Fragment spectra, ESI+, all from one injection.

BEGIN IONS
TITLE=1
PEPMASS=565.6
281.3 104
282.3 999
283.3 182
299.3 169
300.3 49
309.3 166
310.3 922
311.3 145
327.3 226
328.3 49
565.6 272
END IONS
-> [M+H]+ of C36H72N2O2; a weak lead is N-[2-(hexadecanoylamino)ethyl]octadecanamide, CCCCCCCCCCCCCCCCCC(=O)NCCNC(=O)CCCCCCCCCCCCCCC or something close to it. A better scan would help confirm this. Retention 5.7 min.
Structure candidates for C36H72N2O2 [M+H]+, most likely first: 69% N-[2-(hexadecanoylamino)ethyl]octadecanamide, CCCCCCCCCCCCCCCCCC(=O)NCCNC(=O)CCCCCCCCCCCCCCC | 31% none of these

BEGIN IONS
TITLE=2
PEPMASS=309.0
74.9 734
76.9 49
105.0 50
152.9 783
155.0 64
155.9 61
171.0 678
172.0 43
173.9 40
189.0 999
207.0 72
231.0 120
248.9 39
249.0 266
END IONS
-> Likely inorganic or metal-containing ion. Retention 3.0 min.

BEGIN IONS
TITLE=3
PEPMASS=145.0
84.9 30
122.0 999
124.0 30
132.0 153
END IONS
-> Probably not a sample metabolite as such: chromium adduct ion, CrC2H7NO3+. A better scan would help confirm this. Retention 6.4 min.

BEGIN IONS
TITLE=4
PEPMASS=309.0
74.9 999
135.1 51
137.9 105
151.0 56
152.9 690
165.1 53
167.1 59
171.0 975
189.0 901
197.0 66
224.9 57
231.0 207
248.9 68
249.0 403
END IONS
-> Likely inorganic or metal-containing ion. Retention 3.5 min.

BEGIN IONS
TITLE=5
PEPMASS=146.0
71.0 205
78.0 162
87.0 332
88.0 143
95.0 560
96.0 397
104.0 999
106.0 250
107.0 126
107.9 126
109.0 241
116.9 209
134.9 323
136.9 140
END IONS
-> Likely inorganic or metal-containing ion. A better scan would help confirm this. Retention 2.8 min.

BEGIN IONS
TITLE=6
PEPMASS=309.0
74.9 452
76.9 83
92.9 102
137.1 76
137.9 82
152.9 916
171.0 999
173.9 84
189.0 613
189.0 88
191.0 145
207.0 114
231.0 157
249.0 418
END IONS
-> Likely inorganic or metal-containing ion. Retention 3.7 min.

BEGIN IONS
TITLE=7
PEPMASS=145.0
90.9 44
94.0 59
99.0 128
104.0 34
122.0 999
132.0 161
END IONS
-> Probably not a sample metabolite as such: chromium adduct ion, CrC2H7NO3+. A better scan would help confirm this. Retention 6.4 min.

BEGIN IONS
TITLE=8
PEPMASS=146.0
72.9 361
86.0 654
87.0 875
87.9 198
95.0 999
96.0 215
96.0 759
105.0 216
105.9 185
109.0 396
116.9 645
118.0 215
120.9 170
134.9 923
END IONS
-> Likely inorganic or metal-containing ion. A better scan would help confirm this. Retention 3.1 min.

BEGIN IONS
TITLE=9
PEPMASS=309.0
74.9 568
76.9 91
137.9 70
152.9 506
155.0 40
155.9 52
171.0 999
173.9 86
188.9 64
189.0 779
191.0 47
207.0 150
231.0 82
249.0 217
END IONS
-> Likely inorganic or metal-containing ion. Retention 3.5 min.

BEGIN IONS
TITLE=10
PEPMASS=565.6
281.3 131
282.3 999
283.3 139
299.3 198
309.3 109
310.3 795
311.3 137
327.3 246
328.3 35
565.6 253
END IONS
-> [M+H]+ of C36H72N2O2; a weak lead is N-[2-(hexadecanoylamino)ethyl]octadecanamide, CCCCCCCCCCCCCCCCCC(=O)NCCNC(=O)CCCCCCCCCCCCCCC or something close to it. A better scan would help confirm this. Retention 5.6 min.
Structure candidates for C36H72N2O2 [M+H]+, most likely first: 69% N-[2-(hexadecanoylamino)ethyl]octadecanamide, CCCCCCCCCCCCCCCCCC(=O)NCCNC(=O)CCCCCCCCCCCCCCC | 31% none of these

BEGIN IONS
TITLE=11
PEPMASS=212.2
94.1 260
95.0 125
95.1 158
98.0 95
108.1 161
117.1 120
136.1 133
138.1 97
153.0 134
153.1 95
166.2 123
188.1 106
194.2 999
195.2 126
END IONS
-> Main product ions: 194.2 C12H20NO+, 108.1 C7H10N+, 94.1 C6H8N+. Ion formula probably C12H22NO2+. Retention 3.1 min.

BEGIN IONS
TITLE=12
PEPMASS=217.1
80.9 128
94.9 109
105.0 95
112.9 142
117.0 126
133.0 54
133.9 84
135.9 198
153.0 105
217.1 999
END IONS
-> Likely inorganic or metal-containing ion. A better scan would help confirm this. Retention 6.1 min.

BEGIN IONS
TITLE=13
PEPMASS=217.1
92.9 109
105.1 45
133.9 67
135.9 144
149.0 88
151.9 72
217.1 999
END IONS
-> Likely inorganic or metal-containing ion. Retention 6.0 min.

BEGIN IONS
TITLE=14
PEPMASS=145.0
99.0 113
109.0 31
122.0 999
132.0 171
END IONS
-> Probably not a sample metabolite as such: chromium adduct ion, CrC2H7NO3+. A better scan would help confirm this. Retention 6.6 min.

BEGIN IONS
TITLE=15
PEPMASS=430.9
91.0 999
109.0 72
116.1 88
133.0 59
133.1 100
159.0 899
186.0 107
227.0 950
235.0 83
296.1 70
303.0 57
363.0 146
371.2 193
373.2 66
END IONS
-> Likely inorganic or metal-containing ion. Retention 7.0 min.

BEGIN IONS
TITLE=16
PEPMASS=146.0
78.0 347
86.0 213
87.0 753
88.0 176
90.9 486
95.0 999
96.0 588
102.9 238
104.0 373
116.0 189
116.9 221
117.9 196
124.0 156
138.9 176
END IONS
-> Likely inorganic or metal-containing ion. A better scan would help confirm this. Retention 3.9 min.

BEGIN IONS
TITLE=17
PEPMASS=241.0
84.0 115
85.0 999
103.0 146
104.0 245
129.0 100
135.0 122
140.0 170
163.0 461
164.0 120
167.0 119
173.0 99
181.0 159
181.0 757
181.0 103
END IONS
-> Likely inorganic or metal-containing ion. Retention 3.5 min.

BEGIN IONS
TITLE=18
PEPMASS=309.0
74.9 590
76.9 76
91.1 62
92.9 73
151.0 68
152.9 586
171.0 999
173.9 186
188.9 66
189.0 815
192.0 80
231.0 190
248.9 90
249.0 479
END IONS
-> Likely inorganic or metal-containing ion. Retention 3.4 min.

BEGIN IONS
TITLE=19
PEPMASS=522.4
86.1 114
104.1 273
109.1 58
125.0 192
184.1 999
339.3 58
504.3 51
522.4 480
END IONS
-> Ion formula C26H53NO7P+; adduct and structure open. Likely class: Glycerophospholipids. A better scan would help confirm this. Retention 4.0 min.

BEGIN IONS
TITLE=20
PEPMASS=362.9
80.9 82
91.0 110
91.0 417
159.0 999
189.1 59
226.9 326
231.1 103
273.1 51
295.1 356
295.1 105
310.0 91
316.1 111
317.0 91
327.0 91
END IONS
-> Probably not a sample metabolite as such: salt cluster ion, C5H5O10Na6+. Retention 7.0 min.

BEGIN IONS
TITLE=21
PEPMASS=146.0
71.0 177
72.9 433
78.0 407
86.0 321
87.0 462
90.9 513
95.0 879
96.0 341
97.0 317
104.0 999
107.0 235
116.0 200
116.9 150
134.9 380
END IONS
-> Likely inorganic or metal-containing ion. A better scan would help confirm this. Retention 3.0 min.

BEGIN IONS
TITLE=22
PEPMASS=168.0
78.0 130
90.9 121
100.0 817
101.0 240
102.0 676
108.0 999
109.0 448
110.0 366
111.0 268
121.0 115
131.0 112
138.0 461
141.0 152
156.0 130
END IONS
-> Probably not a sample metabolite as such: magnesium adduct ion, MgC5H8N2OS+. Retention 3.1 min.

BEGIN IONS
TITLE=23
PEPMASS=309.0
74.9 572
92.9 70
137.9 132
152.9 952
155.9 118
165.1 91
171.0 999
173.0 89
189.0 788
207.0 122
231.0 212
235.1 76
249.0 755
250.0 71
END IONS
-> Likely inorganic or metal-containing ion. Retention 3.7 min.

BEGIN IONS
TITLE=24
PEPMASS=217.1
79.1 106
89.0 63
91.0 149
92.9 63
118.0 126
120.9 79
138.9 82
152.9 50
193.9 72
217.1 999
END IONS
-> Likely inorganic or metal-containing ion. A better scan would help confirm this. Retention 6.0 min.

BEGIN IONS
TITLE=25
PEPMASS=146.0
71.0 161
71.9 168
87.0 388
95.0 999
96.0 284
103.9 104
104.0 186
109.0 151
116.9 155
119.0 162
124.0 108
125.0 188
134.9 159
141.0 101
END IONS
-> Likely inorganic or metal-containing ion. A better scan would help confirm this. Retention 2.8 min.

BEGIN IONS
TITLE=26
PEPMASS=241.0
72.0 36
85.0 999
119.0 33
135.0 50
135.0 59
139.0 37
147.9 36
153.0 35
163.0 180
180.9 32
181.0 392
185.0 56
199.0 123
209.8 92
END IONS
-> Likely inorganic or metal-containing ion. Retention 3.1 min.

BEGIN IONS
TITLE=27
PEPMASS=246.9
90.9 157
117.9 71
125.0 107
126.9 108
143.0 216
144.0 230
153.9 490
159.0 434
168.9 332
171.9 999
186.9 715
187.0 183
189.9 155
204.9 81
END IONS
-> Likely inorganic or metal-containing ion. A better scan would help confirm this. Retention 3.7 min.

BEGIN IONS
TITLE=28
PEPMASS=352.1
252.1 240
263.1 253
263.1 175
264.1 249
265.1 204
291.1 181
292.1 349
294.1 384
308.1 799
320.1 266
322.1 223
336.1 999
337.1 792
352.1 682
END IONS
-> Assigned ions: 336.1 C19H14NO5+, 294.1 C17H12NO4+, 292.1 C17H10NO4+, 264.1 C16H10NO3+. Ion formula probably C20H18NO5+. Retention 3.2 min.

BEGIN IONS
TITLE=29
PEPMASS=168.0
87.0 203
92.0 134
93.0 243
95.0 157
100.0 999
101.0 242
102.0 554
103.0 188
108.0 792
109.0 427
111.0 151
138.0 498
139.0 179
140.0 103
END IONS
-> Probably not a sample metabolite as such: magnesium adduct ion, MgC5H8N2OS+. Retention 3.0 min.

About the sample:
Acquired on: Maxis II HD Bruker q-TOF
Study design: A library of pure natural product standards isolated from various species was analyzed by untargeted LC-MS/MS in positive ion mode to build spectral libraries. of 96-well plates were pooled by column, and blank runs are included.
Run type: standard
Title: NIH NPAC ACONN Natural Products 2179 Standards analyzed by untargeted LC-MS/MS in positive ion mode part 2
